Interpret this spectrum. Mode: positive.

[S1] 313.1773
110.0709=100;86.0976=46 C5H12N+;84.0814=32 C5H10N+;120.0811=24 C8H10N+;143.1173=23 C7H15N2O+;116.0710=21 C5H10NO2+;129.1009=20 C6H13N2O+;195.0853=16;130.0860=14 C6H12NO2+;166.0641=14 C12H8N+;175.1215=13 C11H15N2+;136.0741=12 C8H10NO+;311.1461=11;147.1157=11 C11H15+;149.0603=10 C9H9O2+;127.0476=10;111.0567=9 C5H7N2O+;264.1176=9;91.0532=9 C7H7+;186.1213=8;114.0630=8;263.1127=7;167.0887=7;139.0856=7 C7H11N2O+;183.1081=7;204.1352=6;95.0850=6 C7H11+;223.1559=6;173.1269=6 C8H17N2O2+;153.0650=6 C7H9N2O2+;178.0592=6;137.0656=6;126.0577=6;96.0458=6 C5H6NO+;154.0878=6 C8H12NO2+;160.0753=6 C10H10NO+
ID: Tentative composition C15H25N2O5+. This ion alone may not settle the call. (p = 0.87). Retention time: 2.7 min.

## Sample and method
Species: Mus musculus
MS platform: maXis
Preparation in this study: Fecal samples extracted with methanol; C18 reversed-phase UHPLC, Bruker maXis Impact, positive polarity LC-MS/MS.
Material: feces
Method: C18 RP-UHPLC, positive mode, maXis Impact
Extract: methanol
Title: SEED Mouse Fecal
